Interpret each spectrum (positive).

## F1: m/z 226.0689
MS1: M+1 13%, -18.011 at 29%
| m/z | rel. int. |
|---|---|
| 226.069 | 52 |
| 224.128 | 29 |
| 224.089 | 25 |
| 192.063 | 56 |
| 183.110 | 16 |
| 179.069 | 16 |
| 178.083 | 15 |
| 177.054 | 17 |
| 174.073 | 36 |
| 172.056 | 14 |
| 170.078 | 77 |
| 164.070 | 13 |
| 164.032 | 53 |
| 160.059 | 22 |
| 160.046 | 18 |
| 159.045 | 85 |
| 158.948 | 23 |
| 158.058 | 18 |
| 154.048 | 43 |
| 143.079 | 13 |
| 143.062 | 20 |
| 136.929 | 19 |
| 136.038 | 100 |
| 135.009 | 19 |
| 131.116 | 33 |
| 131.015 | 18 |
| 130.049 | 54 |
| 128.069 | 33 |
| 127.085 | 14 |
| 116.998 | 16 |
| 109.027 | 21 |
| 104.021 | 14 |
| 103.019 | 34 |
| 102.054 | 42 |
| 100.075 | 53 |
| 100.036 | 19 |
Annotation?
Low-mass fragments fit 130.049 C5H8NO3+, 102.054 C4H8NO2+. RT = 12.8 min CE 16.

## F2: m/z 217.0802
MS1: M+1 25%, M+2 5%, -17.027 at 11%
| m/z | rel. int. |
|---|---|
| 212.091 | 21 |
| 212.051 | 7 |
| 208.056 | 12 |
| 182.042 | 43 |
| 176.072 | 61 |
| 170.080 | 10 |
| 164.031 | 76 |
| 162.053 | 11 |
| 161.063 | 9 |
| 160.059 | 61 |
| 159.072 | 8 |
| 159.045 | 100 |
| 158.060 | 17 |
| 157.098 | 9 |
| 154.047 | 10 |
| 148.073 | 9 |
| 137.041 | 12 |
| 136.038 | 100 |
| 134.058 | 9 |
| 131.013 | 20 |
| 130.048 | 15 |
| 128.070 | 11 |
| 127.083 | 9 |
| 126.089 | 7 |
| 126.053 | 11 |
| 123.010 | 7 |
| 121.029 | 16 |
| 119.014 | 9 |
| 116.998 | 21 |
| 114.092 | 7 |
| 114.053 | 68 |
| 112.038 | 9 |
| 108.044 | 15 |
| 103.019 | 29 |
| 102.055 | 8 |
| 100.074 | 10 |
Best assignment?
Low-mass fragments fit 130.048 C5H8NO3+, 128.070 C6H10NO2+, 114.053 C5H8NO2+, 112.038 C5H6NO2+, 108.044 C6H6NO+, 102.055 C4H8NO2+. RT = 12.6 min CE 14.9.

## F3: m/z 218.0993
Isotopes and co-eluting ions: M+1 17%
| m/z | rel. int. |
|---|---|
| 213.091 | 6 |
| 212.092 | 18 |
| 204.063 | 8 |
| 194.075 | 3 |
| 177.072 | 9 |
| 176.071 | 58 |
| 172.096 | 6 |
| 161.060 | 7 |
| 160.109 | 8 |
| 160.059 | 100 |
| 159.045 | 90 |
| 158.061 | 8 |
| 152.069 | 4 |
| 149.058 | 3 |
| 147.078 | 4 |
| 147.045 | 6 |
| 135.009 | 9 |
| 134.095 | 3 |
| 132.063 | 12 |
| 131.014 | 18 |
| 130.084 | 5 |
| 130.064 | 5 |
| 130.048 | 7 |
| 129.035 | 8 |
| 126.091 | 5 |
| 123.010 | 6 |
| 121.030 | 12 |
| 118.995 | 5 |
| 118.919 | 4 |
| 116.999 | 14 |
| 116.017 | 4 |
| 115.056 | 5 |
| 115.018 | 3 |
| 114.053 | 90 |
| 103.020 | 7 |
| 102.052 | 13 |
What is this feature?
Low-mass fragments fit 114.053 C5H8NO2+. RT = 11.9 min CE 15.

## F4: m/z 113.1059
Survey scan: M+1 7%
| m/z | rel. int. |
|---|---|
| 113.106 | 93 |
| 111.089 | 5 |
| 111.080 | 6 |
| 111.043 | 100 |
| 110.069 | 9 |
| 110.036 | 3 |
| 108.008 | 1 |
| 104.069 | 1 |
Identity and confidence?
Ion formula probably C6H13N2+. Possibly formed in the source. RT = 11.8 min CE 7.

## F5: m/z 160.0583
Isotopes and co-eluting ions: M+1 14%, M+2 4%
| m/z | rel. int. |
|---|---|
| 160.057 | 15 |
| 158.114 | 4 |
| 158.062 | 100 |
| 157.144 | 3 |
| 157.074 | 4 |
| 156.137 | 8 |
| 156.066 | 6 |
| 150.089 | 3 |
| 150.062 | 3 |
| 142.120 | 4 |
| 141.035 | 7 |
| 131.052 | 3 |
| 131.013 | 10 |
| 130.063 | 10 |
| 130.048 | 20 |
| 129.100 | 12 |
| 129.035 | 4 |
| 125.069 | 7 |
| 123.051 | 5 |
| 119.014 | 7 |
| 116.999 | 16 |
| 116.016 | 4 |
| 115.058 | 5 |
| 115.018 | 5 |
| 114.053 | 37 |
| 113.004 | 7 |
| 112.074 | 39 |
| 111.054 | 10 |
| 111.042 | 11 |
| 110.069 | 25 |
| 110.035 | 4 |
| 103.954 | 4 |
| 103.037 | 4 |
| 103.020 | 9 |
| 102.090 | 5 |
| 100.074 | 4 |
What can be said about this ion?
Composition C6H10NO4+; not identified further. Possibly formed in the source. RT = 11.7 min CE 10.

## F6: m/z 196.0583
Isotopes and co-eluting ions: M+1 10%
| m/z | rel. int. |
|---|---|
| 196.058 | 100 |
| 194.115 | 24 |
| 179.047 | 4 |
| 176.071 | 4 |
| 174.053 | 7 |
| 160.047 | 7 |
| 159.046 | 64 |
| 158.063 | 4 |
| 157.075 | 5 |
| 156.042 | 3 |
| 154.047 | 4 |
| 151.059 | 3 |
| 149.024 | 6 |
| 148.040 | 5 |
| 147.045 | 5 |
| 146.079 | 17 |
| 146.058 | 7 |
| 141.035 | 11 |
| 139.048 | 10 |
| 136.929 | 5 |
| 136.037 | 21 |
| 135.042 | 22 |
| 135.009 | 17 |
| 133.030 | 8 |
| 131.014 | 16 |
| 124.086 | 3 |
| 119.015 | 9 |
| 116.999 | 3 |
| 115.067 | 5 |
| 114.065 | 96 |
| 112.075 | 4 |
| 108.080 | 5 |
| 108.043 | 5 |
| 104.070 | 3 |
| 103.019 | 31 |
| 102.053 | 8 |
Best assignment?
Ion formula probably C9H10NO4+. The call may need more than this one scan. Some main peaks are unassigned, so the spectrum may be mixed. RT = 12.2 min CE 13.

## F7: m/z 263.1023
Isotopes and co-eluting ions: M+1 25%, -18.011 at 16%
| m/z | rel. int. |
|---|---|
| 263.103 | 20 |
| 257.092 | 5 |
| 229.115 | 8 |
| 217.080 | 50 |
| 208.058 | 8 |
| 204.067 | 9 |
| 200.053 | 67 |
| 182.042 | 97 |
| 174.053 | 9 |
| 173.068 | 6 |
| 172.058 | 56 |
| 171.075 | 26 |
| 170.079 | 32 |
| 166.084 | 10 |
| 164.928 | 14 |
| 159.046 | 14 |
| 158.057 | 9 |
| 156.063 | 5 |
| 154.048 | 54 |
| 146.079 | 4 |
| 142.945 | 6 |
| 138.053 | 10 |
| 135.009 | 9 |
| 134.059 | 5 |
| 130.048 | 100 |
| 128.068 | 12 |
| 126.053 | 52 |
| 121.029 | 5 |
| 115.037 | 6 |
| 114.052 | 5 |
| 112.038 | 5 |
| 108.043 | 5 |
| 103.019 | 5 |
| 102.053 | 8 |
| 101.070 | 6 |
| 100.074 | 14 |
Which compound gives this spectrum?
Low-mass fragments fit 171.075 C7H11N2O3+, 130.048 C5H8NO3+, 115.037 C5H7O3+, 101.070 C4H9N2O+. RT = 12.5 min CE 19.

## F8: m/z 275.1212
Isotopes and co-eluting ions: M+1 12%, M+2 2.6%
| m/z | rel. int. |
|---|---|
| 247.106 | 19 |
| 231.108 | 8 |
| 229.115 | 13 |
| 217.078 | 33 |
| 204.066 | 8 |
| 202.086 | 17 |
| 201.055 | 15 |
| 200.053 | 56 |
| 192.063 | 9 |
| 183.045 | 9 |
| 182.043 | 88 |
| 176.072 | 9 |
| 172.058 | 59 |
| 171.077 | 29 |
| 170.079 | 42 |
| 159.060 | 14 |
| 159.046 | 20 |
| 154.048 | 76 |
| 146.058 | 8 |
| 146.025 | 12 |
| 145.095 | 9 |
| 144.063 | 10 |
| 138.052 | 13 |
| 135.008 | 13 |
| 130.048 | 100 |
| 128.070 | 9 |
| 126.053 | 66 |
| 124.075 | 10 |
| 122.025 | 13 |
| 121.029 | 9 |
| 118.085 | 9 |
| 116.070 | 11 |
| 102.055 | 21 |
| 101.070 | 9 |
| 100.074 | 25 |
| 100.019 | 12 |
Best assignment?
Ion formula probably C11H19N2O6+. Estimated probability 0.59. RT = 12.7 min CE 20.
Peak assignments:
229.115 = C10H17N2O4+ loss of CH2O2
200.053 = C8H10NO5+ loss of C3H9NO
192.063 = C10H10NO3+ loss of CH9NO3
182.043 = C8H8NO4+ loss of C3H11NO2
172.058 = C7H10NO4+
170.079 = C8H12NO3+
154.048 = C7H8NO3+
146.058 = C9H8NO+
145.095 = C6H13N2O2+
130.048 = C5H8NO3+
128.070 = C6H10NO2+
126.053 = C6H8NO2+
124.075 = C7H10NO+
118.085 = C5H12NO2+
116.070 = C5H10NO2+
102.055 = C4H8NO2+
101.070 = C4H9N2O+
100.074 = C5H10NO+

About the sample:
Species: Homo sapiens
Instrument: Agilent 6550 QTOF
Sample metadata: method: HILIC positive mode; material: follicular fluid; sample source: Follicular fluid; fertility status: Control
Study: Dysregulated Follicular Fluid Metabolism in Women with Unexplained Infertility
